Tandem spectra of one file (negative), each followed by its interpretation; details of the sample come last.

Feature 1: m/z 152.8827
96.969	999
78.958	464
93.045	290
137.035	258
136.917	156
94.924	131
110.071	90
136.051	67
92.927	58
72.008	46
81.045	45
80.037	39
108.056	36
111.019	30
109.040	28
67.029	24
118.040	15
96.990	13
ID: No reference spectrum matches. No confident formula. tR 30 s. CE 40.

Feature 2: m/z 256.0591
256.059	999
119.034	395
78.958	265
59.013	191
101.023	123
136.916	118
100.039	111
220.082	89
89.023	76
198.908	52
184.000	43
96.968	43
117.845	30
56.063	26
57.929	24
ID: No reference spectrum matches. No confident formula. Neutral losses: HCl to 220.082. tR 30 s. CE 40.

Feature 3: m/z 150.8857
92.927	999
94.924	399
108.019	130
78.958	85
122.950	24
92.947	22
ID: Likely inorganic or metal-containing ion. tR 30 s. CE 40.

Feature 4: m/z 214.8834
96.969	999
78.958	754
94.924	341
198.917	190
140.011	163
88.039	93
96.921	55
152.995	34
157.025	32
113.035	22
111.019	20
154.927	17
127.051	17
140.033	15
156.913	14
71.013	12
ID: Likely inorganic or metal-containing ion. The spectrum may be mixed. tR 30 s. CE 40.

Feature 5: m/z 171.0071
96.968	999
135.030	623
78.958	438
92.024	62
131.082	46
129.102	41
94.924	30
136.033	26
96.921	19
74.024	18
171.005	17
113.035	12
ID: Best ion formula, uncertain: C5H4ClN4O-. This ion alone may not settle the call. Much of the strong signal is not assigned to this ion. The spectrum may be mixed. tR 31 s. CE 40.

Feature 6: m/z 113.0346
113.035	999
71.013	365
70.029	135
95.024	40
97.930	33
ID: Likely formula C4H6N2O2 ([M-H]-, ion C4H5N2O2-). The spectrum may be mixed. tR 31 s. CE 40.

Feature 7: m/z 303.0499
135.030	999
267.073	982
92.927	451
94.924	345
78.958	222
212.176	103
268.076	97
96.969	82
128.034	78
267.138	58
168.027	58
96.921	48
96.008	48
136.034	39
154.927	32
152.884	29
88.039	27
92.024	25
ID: Likely formula C10H12N4O5 ([M+Cl]-, ion C10H12ClN4O5-). tR 32 s. CE 40.

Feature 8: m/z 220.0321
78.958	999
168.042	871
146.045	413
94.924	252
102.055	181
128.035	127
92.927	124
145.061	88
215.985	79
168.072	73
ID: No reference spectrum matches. No confident formula. tR 32 s. CE 40.

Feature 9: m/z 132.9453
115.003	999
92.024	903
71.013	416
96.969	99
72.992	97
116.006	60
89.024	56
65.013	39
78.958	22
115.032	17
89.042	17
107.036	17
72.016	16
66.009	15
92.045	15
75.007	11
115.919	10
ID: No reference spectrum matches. No confident formula. The spectrum may be mixed. tR 32 s. CE 40.

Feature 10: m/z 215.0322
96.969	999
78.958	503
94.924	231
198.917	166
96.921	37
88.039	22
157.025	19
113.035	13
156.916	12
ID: Tentatively 2-C-Methylerythritol 4-phosphate, CC(O)(CO)C(O)COP(=O)(O)O (C5H13O7P, [M-H]-). tR 32 s. CE 40.
Chance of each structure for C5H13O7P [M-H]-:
- 2-C-Methylerythritol 4-phosphate, CC(O)(CO)C(O)COP(=O)(O)O, p=0.56
- [(3S,4R)-3,4,5-trihydroxypentyl] dihydrogen phosphate, O=P(O)(O)OCCC(O)C(O)CO (in silico), p=0.03
- not listed, p=0.41

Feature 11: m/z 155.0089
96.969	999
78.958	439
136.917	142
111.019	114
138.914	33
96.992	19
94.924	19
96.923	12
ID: Likely inorganic or metal-containing ion. The spectrum may be mixed. tR 32 s. CE 40.

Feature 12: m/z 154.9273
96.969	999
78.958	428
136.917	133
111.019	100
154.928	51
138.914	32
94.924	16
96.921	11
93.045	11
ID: Likely inorganic or metal-containing ion. tR 33 s. CE 40.

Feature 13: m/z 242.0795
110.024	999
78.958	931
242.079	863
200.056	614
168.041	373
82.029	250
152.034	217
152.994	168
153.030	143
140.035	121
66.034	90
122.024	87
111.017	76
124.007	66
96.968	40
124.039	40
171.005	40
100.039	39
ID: Composition C7H17NO6P-; not identified further. This scan alone may not settle the call. tR 33 s. CE 40.

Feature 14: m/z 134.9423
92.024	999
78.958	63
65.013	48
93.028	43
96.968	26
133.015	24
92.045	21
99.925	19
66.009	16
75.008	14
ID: Likely inorganic or metal-containing ion. This scan alone may not settle the call. The spectrum may be mixed. tR 33 s. CE 40.

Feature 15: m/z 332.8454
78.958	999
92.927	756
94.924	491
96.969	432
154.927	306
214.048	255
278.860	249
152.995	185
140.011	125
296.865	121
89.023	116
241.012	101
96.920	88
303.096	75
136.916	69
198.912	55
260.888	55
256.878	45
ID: Likely inorganic or metal-containing ion. tR 33 s. CE 40.

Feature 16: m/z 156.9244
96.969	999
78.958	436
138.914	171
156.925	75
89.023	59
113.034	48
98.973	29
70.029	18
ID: Likely inorganic or metal-containing ion. tR 34 s. CE 40.

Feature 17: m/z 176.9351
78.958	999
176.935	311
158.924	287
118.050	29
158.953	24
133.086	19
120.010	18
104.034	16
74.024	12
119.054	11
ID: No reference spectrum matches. No confident formula. Neutral losses: H2O to 158.924, H3PO4 to 78.958. tR 34 s. CE 40.

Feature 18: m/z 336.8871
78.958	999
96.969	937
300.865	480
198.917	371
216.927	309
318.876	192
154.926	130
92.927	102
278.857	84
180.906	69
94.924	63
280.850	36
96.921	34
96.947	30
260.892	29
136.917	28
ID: Likely inorganic or metal-containing ion. tR 34 s. CE 40.

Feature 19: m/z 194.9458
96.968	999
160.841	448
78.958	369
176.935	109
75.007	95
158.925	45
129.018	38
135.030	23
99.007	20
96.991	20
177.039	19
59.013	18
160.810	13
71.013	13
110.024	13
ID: Likely inorganic or metal-containing ion. tR 34 s. CE 40.

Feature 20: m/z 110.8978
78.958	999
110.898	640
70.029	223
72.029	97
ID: Likely inorganic or metal-containing ion. This scan alone may not settle the call. The spectrum may be mixed. tR 34 s. CE 40.

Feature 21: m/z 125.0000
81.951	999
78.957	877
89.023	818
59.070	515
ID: Likely inorganic or metal-containing ion. This scan alone may not settle the call. tR 34 s. CE 40.

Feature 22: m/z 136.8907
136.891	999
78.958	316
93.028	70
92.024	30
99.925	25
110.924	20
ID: Likely inorganic or metal-containing ion. This scan alone may not settle the call. tR 34 s. CE 40.

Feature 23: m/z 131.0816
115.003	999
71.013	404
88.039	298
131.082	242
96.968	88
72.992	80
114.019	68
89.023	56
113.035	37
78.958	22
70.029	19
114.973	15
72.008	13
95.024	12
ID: Likely formula C5H12N2O2 ([M-H]-, ion C5H11N2O2-). Much of the strong signal is not assigned to this ion. tR 35 s. CE 40.

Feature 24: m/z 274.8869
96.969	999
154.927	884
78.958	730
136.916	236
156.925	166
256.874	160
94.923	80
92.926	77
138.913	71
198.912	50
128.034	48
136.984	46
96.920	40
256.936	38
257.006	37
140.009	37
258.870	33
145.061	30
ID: Likely inorganic or metal-containing ion. tR 35 s. CE 40.

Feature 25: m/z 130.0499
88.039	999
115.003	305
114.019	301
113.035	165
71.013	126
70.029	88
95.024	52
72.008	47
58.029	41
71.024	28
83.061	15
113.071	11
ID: Likely formula C5H9NO3 ([M-H]-, ion C5H8NO3-). tR 35 s. CE 40.
Chance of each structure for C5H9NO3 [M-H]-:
- N-acetylalanine, CC(=O)NC(C)C(=O)O, p=0.45
- 2-(1-hydroxyethenylamino)propanoic acid, C=C(O)NC(C)C(=O)O, p=0.04
- not listed, p=0.51

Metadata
Organism or sample type: Homo sapiens
Instrument: Thermo Q Exactive HF-X Orbitrap
Preparation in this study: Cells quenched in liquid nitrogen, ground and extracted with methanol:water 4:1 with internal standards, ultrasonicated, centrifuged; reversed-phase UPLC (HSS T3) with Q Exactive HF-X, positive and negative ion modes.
Genotype: non-targeting control shRNA
Material: gastric cancer cells
Method: negative ion mode
Strain: SNU-668 Erastin-resistant
Sample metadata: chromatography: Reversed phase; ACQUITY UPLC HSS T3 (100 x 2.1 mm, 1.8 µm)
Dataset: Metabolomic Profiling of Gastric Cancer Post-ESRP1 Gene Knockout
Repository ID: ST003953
